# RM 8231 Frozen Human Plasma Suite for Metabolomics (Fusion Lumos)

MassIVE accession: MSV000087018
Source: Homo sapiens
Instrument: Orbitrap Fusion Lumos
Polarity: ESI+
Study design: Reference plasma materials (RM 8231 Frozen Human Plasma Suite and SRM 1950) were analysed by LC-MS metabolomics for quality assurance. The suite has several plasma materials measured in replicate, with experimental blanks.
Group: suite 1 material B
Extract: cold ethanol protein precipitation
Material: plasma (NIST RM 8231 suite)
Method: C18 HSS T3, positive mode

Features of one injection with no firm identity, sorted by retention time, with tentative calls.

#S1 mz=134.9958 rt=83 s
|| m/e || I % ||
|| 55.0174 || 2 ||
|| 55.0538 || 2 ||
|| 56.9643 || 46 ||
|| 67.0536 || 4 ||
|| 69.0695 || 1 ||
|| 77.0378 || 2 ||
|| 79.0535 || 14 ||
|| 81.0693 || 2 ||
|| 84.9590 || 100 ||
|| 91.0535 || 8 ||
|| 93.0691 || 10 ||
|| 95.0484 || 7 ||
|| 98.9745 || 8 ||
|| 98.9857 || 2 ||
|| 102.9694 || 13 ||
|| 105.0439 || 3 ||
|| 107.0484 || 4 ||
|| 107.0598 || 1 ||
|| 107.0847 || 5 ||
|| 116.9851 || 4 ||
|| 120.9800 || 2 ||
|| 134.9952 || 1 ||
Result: Reads as calcium adduct ion (CaC2H7O4+). Confidence 0.78.

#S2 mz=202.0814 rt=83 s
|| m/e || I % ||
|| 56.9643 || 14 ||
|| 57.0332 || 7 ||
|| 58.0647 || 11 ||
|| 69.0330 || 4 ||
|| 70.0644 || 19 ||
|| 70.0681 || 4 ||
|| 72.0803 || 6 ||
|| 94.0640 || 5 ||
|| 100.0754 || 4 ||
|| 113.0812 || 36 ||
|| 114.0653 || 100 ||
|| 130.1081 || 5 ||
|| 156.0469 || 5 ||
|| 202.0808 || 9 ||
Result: Tentative composition C7H12N3O4+. Confidence 0.51.
Peak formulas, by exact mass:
202.0808: precursor
114.0653: C4H8N3O+ (loss of C3H4O3)
100.0754: C5H10NO+
94.0640: C6H8N+
72.0803: C4H10N+
70.0644: C4H8N+
69.0330: C4H5O+
58.0647: C3H8N+
57.0332: C3H5O+

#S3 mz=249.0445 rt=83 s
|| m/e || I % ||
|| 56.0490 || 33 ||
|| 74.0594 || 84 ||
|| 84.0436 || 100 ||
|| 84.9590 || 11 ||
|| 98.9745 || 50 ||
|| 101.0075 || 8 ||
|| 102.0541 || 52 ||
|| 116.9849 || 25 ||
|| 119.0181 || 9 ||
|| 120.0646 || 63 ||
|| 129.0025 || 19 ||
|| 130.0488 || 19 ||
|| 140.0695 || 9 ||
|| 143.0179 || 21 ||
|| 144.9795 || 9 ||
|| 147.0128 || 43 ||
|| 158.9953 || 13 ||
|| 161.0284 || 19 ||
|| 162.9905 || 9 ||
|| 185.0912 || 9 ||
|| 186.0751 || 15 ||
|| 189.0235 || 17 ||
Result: Mass differences fit C2H4O2 to 189.0235. By mass alone: 56.0490 C3H6N+. No formula scored well. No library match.

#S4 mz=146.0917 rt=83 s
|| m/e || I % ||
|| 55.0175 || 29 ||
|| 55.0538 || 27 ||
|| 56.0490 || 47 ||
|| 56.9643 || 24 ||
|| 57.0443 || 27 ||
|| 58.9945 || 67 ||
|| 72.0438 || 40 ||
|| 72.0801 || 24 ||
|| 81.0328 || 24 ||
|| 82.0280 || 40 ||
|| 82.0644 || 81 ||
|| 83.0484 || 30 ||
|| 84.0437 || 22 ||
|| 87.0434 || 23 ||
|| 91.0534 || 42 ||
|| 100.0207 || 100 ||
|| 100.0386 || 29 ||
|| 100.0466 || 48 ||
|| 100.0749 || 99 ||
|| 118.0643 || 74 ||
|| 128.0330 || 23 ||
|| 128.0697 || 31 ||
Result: Composition C5H12N3O2+; not identified further.

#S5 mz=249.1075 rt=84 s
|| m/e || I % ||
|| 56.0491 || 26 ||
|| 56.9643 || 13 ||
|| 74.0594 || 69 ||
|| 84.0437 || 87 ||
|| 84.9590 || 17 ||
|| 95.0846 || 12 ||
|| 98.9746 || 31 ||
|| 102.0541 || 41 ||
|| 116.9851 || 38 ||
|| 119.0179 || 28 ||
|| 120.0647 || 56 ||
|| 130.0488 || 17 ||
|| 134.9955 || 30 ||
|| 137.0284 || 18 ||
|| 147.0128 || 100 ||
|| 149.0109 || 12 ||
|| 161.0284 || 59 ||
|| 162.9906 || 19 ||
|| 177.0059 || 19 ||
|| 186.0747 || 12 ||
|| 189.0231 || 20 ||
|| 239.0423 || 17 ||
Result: Composition C9H17N2O6+; not identified further. Some main peaks are unassigned, so the spectrum may be mixed.

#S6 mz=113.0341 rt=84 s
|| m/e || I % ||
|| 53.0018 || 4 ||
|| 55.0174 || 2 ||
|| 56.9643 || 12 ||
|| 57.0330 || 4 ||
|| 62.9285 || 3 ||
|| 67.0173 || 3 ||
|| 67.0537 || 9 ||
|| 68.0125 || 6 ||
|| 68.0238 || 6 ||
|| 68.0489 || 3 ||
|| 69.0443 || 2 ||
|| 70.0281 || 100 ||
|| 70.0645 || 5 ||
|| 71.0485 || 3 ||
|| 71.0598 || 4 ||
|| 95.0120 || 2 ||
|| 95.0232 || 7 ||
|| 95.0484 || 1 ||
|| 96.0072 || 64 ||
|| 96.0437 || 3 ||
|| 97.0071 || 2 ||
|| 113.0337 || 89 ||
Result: [M+H]+ of C4H4N2O2; best candidate, uncertain: Uracil, O=c1cc[nH]c(=O)[nH]1. Class: Diazines. Confidence 0.61.
Peak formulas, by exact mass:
113.0337: precursor
96.0072: C4H2NO2+ (loss of NH3)
95.0232: C4H3N2O+ (loss of H2O)
70.0281: C3H4NO+ (loss of HNCO)
68.0125: C3H2NO+ (loss of CH3NO)
Structure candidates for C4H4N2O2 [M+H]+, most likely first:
61% Uracil, O=c1cc[nH]c(=O)[nH]1
39% none of these

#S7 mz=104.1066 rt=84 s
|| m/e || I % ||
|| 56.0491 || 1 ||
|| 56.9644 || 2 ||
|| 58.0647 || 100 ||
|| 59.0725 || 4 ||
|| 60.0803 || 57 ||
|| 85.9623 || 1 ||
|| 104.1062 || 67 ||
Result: [M]+ of C5H14NO; a weak lead is Choline, C[N+](C)(C)CCO or something close to it. Class: Organonitrogen compounds. Confidence 0.62.
Peak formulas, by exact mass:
104.1062: precursor
60.0803: C3H10N+ (loss of C2H4O)
58.0647: C3H8N+ (loss of C2H6O)
Structure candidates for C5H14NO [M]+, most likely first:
46% Choline, C[N+](C)(C)CCO
54% none of these

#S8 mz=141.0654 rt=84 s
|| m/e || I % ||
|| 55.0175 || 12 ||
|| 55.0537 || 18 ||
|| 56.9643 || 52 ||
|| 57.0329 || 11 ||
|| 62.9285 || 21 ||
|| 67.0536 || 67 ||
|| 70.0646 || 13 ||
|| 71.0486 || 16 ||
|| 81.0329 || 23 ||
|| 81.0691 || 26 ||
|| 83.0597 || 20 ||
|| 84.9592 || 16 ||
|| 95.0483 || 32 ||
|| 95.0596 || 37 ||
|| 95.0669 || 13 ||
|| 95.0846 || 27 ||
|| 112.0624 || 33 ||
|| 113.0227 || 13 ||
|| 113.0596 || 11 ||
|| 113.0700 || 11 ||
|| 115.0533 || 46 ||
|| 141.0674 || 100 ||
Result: Mass differences fit CO to 113.0700, CH2O2 to 95.0596. By mass alone: 113.0700 C5H9N2O+, 95.0596 C5H7N2+, 95.0483 C6H7O+, 83.0597 C4H7N2+, 81.0329 C5H5O+, 71.0486 C4H7O+, 70.0646 C4H8N+, 67.0536 C5H7+, 57.0329 C3H5O+, 55.0537 C4H7+, 55.0175 C3H3O+. No formula scored well. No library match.

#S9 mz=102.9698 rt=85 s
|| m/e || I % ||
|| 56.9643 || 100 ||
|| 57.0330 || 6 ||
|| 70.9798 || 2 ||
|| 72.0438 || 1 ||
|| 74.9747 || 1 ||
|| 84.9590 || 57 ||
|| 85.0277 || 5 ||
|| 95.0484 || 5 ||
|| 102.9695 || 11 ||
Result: Reads as calcium adduct ion (CaCH3O3+). Confidence 0.91.

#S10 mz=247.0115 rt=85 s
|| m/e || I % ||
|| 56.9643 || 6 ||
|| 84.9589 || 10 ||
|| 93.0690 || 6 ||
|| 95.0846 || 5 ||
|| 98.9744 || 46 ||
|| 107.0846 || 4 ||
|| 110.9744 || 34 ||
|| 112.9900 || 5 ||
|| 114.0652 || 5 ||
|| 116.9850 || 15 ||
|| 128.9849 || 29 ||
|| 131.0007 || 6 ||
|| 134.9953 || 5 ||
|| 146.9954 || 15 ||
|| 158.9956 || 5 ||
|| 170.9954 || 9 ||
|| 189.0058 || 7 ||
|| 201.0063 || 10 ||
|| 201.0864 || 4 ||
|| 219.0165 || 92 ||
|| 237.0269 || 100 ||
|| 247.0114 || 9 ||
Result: Reads as calcium adduct ion (CaC7H11O7+). Confidence 0.86.

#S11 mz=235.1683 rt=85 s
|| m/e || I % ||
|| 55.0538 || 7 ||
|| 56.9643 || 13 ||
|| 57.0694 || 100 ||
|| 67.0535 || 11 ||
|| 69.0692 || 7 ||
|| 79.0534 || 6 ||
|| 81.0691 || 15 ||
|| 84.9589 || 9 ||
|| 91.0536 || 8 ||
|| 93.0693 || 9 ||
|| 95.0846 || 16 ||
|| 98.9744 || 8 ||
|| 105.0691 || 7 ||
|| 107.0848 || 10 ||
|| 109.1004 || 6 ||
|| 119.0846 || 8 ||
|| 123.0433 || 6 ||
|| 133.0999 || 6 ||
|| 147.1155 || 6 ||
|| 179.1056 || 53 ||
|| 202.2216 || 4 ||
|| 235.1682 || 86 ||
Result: [M+H]+ of C15H22O2; a weak lead is 3,5-Ditert-butyl-4-hydroxybenzaldehyde, CC(C)(C)c1cc(C=O)cc(C(C)(C)C)c1O or something close to it. Confidence 0.54.
Peak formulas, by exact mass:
235.1682: precursor
179.1056: C11H15O2+ (loss of C4H8)
147.1155: C11H15+ (loss of C4H8O2)
133.0999: C10H13+
123.0433: C7H7O2+
119.0846: C9H11+
109.1004: C8H13+
107.0848: C8H11+
105.0691: C8H9+
95.0846: C7H11+
93.0693: C7H9+
91.0536: C7H7+
81.0691: C6H9+
79.0534: C6H7+
69.0692: C5H9+
67.0535: C5H7+
57.0694: C4H9+
55.0538: C4H7+
Structure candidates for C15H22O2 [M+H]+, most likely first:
36% 3,5-Ditert-butyl-4-hydroxybenzaldehyde, CC(C)(C)c1cc(C=O)cc(C(C)(C)C)c1O
12% 3,5-Di-tert-butylsalicylaldehyde, CC(C)(C)c1cc(C=O)c(O)c(C(C)(C)C)c1
52% none of these

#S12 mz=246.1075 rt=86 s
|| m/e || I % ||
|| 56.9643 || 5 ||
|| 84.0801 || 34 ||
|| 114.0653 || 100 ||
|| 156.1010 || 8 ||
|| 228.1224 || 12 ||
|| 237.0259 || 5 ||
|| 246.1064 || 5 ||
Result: Likely formula C9H15N3O5 ([M+H]+, ion C9H16N3O5+). Confidence 0.90.
Peak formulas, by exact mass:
246.1064: precursor
156.1010: C8H14NO2+ (loss of CH2N2O3)
114.0653: C4H8N3O+
84.0801: C5H10N+

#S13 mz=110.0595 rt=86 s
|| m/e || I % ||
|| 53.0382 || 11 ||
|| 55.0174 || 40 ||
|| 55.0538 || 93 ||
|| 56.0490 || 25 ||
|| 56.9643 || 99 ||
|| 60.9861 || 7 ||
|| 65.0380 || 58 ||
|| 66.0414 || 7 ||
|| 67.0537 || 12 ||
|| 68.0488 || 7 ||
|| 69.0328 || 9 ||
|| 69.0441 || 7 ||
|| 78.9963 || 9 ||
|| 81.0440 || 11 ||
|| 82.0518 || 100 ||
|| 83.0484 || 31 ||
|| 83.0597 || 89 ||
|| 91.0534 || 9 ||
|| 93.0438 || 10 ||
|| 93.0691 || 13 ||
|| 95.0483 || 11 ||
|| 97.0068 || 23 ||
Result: Composition C6H8NO+; not identified further. This scan alone may not settle the call. Some main peaks are unassigned, so the spectrum may be mixed.

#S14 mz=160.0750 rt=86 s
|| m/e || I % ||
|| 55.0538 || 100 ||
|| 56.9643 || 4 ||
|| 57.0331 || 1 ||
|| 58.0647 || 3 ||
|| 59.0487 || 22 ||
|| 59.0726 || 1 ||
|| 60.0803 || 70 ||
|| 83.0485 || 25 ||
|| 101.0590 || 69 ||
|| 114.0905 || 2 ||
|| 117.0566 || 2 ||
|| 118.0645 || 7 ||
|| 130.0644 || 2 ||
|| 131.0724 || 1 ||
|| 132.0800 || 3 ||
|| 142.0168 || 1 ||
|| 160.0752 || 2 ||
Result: Composition C10H10NO+; not identified further.

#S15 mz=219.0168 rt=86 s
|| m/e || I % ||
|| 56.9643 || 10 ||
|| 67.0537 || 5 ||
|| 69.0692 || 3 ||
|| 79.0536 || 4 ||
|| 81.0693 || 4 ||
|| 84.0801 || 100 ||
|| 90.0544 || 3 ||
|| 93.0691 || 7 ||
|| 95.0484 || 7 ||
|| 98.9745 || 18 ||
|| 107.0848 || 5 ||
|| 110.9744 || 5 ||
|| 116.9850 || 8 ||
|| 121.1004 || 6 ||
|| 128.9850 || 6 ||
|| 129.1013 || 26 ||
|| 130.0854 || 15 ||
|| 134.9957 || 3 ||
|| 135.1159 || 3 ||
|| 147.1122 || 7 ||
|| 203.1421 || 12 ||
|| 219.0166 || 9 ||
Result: By mass alone: 67.0537 C5H7+. No formula scored well. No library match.

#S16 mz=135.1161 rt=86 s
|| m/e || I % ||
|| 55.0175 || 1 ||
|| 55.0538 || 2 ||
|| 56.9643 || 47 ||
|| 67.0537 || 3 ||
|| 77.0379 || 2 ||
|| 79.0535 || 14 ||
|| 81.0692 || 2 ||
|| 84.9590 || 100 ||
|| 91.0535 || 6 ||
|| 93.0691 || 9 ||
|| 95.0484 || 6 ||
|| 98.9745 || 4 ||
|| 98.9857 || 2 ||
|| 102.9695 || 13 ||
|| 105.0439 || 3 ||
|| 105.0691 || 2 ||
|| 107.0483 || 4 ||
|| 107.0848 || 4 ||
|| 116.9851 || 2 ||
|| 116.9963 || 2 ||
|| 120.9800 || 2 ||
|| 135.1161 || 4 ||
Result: Tentative composition C10H15+. Another ion of the same compound would help confirm this. Some main peaks are unassigned, so the spectrum may be mixed.

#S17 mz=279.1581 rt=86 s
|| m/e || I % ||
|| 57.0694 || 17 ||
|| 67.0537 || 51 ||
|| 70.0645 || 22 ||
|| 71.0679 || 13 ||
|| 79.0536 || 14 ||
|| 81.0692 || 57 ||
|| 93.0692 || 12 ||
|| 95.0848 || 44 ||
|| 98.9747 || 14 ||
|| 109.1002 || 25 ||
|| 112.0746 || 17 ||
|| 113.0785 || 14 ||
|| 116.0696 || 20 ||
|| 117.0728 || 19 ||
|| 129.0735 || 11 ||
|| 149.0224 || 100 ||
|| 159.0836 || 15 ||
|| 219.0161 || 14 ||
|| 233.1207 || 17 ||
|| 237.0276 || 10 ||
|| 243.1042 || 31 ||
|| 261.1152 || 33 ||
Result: By mass alone: 116.0696 C5H10NO2+, 112.0746 C6H10NO+, 109.1002 C8H13+, 95.0848 C7H11+, 93.0692 C7H9+, 81.0692 C6H9+, 79.0536 C6H7+, 70.0645 C4H8N+, 67.0537 C5H7+, 57.0694 C4H9+. No formula scored well. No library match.

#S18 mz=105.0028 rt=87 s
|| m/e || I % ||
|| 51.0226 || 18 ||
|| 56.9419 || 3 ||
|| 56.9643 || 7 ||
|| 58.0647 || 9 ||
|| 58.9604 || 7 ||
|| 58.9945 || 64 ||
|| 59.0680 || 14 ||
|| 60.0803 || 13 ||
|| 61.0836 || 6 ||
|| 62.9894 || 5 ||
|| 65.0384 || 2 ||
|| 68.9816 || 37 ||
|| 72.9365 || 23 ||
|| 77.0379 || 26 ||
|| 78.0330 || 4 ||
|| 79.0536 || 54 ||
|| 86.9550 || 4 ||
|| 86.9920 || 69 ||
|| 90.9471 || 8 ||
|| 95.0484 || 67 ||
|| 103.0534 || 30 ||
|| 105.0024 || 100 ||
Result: Mass differences fit H2O to 86.9920, 2 H2O to 68.9816, C2H6O to 58.9604. No formula scored well. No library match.

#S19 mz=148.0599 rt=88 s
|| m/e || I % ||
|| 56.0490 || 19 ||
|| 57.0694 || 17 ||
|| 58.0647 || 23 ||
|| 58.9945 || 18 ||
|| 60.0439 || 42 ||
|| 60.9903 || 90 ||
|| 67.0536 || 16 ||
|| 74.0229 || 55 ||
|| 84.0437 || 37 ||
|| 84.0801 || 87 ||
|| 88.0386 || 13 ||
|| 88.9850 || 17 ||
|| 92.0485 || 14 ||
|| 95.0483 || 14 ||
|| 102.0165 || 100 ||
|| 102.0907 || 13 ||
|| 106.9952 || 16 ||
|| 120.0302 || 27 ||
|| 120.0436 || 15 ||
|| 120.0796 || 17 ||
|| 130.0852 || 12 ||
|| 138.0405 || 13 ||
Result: Likely formula C5H9NO4 ([M+H]+, ion C5H10NO4+).

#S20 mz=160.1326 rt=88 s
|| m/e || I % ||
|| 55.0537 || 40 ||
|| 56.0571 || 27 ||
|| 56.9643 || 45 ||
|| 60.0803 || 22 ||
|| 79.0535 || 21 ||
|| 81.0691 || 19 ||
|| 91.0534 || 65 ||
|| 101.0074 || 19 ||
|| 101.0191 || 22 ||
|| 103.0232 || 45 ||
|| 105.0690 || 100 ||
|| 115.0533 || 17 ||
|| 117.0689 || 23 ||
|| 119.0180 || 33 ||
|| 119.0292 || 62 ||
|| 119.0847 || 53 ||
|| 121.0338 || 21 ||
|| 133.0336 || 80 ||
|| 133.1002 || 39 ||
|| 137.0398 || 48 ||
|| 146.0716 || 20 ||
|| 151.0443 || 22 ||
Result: Tentative composition C8H18NO2+. Some main peaks are unassigned, so the spectrum may be mixed.

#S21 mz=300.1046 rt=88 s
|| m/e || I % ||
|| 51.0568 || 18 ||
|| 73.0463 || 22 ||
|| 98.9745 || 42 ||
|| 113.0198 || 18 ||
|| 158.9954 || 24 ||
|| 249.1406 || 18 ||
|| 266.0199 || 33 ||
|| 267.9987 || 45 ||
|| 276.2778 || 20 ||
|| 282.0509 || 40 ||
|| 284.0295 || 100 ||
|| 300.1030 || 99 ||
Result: Composition C11H19NNaO7+; not identified further. Another ion of the same compound would help confirm this.

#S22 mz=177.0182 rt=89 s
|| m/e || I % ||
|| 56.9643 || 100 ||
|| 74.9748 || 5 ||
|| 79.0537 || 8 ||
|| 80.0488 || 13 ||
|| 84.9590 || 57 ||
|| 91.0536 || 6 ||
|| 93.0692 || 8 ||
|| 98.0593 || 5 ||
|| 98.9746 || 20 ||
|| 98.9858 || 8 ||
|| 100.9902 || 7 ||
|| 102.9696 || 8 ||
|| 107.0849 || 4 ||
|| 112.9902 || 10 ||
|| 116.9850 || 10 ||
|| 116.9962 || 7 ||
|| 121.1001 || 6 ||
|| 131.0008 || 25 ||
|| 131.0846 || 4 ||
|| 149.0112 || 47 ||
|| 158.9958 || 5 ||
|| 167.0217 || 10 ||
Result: Reads as calcium adduct ion (CaC4H8N3ONa+). Confidence 0.84.
